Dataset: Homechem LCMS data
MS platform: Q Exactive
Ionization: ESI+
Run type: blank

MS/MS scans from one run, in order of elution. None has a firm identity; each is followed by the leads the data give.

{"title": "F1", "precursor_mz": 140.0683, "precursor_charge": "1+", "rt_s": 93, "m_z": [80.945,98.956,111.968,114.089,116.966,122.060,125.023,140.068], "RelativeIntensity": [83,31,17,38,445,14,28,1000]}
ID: Reads as inorganic or metal-containing ion. Confidence 0.80.

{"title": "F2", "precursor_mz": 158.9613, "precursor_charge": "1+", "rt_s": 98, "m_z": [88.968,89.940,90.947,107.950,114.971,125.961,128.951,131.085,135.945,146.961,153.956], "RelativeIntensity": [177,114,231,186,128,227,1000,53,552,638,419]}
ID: Reads as inorganic or metal-containing ion. Confidence 0.80.

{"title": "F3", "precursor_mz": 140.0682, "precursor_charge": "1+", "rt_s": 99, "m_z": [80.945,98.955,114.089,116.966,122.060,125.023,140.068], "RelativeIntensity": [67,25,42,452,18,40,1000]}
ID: Reads as inorganic or metal-containing ion. Confidence 0.80.

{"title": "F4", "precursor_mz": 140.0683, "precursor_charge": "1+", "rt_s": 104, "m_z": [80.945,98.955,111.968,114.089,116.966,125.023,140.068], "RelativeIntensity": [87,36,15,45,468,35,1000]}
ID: Reads as inorganic or metal-containing ion. Confidence 0.80.

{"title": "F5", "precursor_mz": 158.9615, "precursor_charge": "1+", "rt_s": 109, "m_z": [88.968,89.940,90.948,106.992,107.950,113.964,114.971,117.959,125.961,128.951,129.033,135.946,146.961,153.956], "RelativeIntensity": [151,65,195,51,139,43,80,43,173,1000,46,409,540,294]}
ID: Reads as inorganic or metal-containing ion. Confidence 0.80.

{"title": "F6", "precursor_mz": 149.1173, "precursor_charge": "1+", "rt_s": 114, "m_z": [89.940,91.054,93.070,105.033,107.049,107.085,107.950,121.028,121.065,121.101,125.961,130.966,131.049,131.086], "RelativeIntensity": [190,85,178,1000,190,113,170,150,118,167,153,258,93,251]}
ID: Best ion formula, uncertain: C7H17O3+.

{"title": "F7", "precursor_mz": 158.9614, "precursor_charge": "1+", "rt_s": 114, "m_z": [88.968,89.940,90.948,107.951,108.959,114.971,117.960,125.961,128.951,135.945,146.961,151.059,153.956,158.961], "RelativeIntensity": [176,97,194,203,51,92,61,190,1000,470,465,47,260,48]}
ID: Reads as inorganic or metal-containing ion. Confidence 0.80.

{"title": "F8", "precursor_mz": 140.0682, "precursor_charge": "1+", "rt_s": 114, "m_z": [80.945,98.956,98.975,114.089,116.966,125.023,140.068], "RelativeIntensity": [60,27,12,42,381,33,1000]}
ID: Reads as inorganic or metal-containing ion. Confidence 0.80.

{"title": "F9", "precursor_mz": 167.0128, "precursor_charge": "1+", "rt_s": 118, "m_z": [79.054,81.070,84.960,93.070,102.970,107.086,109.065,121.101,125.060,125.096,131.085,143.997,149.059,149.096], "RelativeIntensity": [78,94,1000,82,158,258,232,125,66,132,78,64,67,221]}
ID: Likely calcium adduct ion: CaC5H7N2O2+. Confidence 0.54.

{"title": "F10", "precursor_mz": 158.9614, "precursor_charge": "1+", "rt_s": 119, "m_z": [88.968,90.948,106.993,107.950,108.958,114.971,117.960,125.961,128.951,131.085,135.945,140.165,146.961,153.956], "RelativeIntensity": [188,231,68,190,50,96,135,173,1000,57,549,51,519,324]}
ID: Reads as inorganic or metal-containing ion. Confidence 0.80.

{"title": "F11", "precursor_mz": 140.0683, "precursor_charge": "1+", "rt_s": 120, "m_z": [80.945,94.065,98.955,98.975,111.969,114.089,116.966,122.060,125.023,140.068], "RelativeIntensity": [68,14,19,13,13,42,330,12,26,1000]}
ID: Reads as inorganic or metal-containing ion. Confidence 0.80.

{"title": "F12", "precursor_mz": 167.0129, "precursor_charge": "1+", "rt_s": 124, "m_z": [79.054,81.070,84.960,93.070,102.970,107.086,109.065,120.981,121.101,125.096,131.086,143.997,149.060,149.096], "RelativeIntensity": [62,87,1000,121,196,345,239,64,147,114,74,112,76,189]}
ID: Likely calcium adduct ion: CaC5H7N2O2+. Confidence 0.54.

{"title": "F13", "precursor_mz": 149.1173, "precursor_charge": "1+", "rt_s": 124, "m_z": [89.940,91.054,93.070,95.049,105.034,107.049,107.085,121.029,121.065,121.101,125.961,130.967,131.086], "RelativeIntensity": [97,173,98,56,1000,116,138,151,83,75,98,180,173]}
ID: Best ion formula, uncertain: C7H17O3+.

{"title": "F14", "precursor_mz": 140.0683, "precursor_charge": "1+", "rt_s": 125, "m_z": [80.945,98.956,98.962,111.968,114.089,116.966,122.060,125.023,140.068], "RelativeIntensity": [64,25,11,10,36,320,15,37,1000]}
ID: Reads as inorganic or metal-containing ion. Confidence 0.80.

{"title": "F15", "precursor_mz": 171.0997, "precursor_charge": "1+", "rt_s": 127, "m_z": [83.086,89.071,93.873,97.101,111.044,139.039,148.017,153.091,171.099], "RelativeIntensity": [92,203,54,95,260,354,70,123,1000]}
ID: Fragments with one fitting formula: 153.091 C9H13O2+, 111.044 C6H7O2+, 97.101 C7H13+. No confident formula. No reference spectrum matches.

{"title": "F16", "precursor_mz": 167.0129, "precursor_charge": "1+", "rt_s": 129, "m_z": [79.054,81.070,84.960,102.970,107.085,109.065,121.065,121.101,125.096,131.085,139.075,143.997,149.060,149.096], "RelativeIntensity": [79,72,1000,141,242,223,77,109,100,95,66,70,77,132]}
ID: Likely calcium adduct ion: CaC5H7N2O2+. Confidence 0.54.

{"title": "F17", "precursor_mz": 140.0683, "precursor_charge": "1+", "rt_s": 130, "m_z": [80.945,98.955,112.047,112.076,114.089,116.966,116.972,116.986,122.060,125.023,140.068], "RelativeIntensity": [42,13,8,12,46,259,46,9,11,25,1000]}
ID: Reads as inorganic or metal-containing ion. Confidence 0.80.

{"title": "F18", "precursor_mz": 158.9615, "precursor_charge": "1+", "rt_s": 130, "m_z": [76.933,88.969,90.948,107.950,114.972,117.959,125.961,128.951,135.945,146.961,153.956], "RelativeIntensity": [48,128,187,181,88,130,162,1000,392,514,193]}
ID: Reads as inorganic or metal-containing ion. Confidence 0.80.

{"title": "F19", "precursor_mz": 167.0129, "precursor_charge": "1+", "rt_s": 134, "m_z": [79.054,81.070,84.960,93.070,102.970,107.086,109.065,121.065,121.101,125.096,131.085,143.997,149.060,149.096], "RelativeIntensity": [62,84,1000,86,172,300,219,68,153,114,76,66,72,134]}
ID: Likely calcium adduct ion: CaC5H7N2O2+. Confidence 0.54.

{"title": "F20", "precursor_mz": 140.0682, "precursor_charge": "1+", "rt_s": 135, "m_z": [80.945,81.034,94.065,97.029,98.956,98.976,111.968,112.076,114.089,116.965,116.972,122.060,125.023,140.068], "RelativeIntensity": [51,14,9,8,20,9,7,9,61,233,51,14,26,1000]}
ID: Reads as inorganic or metal-containing ion. Confidence 0.80.

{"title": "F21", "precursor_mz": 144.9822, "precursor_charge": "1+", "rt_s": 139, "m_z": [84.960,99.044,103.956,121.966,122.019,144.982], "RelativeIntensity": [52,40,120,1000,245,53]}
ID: Reads as inorganic or metal-containing ion. Confidence 0.80.

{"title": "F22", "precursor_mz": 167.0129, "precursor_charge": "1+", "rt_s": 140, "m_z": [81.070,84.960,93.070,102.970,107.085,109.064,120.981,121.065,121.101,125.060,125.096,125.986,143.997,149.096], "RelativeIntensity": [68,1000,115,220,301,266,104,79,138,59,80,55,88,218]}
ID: Likely calcium adduct ion: CaC5H7N2O2+. Confidence 0.54.

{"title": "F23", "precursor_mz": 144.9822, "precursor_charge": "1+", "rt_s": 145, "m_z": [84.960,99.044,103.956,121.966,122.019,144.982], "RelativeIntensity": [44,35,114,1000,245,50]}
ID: Reads as inorganic or metal-containing ion. Confidence 0.80.

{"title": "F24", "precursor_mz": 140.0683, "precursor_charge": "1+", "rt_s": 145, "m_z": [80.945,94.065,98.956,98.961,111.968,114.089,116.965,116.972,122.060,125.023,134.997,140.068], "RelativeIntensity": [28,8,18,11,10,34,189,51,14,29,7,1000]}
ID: Reads as inorganic or metal-containing ion. Confidence 0.80.

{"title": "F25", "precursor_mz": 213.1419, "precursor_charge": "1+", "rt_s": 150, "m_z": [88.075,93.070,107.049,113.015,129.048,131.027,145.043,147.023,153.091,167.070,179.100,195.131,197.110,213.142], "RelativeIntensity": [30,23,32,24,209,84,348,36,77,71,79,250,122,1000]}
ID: Precursor loses H2O to 195.131. Fragments with one fitting formula: 93.070 C7H9+. No confident formula. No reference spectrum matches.

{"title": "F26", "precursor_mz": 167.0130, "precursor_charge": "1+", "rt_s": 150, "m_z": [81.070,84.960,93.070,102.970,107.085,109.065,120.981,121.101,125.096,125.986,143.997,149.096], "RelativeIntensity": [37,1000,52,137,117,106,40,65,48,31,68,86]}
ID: Likely calcium adduct ion: CaC5H7N2O2+. Confidence 0.54.

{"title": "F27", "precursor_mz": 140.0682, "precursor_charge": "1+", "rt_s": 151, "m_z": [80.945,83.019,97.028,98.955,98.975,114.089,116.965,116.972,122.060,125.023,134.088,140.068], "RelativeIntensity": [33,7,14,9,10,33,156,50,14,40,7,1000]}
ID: Reads as inorganic or metal-containing ion. Confidence 0.80.

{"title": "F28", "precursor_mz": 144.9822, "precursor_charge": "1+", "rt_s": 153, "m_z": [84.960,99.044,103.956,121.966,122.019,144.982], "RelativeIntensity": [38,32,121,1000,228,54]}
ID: Reads as inorganic or metal-containing ion. Confidence 0.80.

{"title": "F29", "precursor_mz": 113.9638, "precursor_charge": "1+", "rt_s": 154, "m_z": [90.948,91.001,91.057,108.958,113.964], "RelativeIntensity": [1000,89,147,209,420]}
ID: Reads as inorganic or metal-containing ion. This scan alone may not settle the call. Confidence 0.70.
